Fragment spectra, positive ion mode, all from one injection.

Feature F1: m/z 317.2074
70.065	21% (C4H8N+)
72.081	27% (C4H10N+)
74.060	6% (C3H8NO+)
84.044	7% (C4H6NO+)
84.081	100% (C5H10N+)
85.084	5%
86.096	59% (C5H12N+)
100.075	35% (C5H10NO+)
110.072	4%
114.091	3%
116.070	7% (C5H10NO2+)
120.081	5% (C8H10N+)
128.071	21% (C6H10NO2+)
129.102	15% (C6H13N2O+)
130.086	29% (C6H12NO2+)
132.102	6% (C6H14NO2+)
138.055	3%
140.070	5% (C7H10NO2+)
142.087	23% (C7H12NO2+)
143.118	3%
147.113	28% (C6H15N2O2+)
154.087	3%
171.149	20% (C9H19N2O+)
175.119	4%
184.073	12% (C9H12O4+•)
185.162	3%
186.076	19% (C8H12NO4+)
187.144	12% (C9H19N2O2+)
203.102	4% (C8H15N2O4+)
212.176	33%
213.160	12% (C11H21N2O2+)
228.160	5% (C12H22NO3+)
230.187	14%
272.196	57%
273.198	5%
317.209	19% (C15H29N2O5+ (precursor))
Result: Likely formula C15H28N2O5 ([M+H]+, ion C15H29N2O5+). Class: Carboxylic acids and derivatives. A better scan would help confirm this. RT = 74 s

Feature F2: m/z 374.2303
70.065	8% (C4H8N+)
72.081	14% (C4H10N+)
74.060	4% (C3H8NO+)
84.044	2%
84.081	16% (C5H10N+)
86.097	100% (C5H12N+)
87.100	3%
116.071	3%
129.102	4% (C6H13N2O+)
130.086	4%
132.102	3%
136.076	4%
147.112	3%
148.060	4%
189.122	3%
199.180	39% (C11H23N2O+)
227.176	13% (C12H23N2O2+)
261.144	4%
311.170	2%
Result: [M+H]+ of C17H31N3O6; a weak lead is Ile-Ile-Glu, CCC(C)C(N)C(=O)NC(C(=O)NC(CCC(=O)O)C(=O)O)C(C)CC or something close to it. RT = 75 s.
Ranked candidates for C17H31N3O6 [M+H]+: Ile-Ile-Glu, CCC(C)C(N)C(=O)NC(C(=O)NC(CCC(=O)O)C(=O)O)C(C)CC (16%) | Leu-Leu-Glu, CC(C)CC(N)C(=O)NC(CC(C)C)C(=O)NC(CCC(=O)O)C(=O)O (10%) | Ile-Leu-Glu, CCC(C)C(N)C(=O)NC(CC(C)C)C(=O)NC(CCC(=O)O)C(=O)O (7%) | Leu-Ile-Glu, CCC(C)C(NC(=O)C(N)CC(C)C)C(=O)NC(CCC(=O)O)C(=O)O (5%) | something else (62%)

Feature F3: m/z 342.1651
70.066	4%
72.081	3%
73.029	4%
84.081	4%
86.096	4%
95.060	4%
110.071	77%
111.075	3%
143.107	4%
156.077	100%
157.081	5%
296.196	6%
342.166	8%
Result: Candidate ion formulas, none certain: C15H24N3O6+ 0.41. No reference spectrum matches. RT = 75 s

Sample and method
Organism: Mus musculus
Mass spectrometer: Q Exactive
Preparation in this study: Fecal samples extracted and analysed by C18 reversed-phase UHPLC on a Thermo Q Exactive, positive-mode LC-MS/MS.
Sample metadata: strain: C57BL/6N; material: feces; time: before sleep disruption; method: C18 RP UHPLC, Q Exactive, positive mode; medium: regular chow diet; treatment: sleep disruption; latitude and longitude as deposited: 42.06 N, 87.67 W
Title: ONR MouseStudy
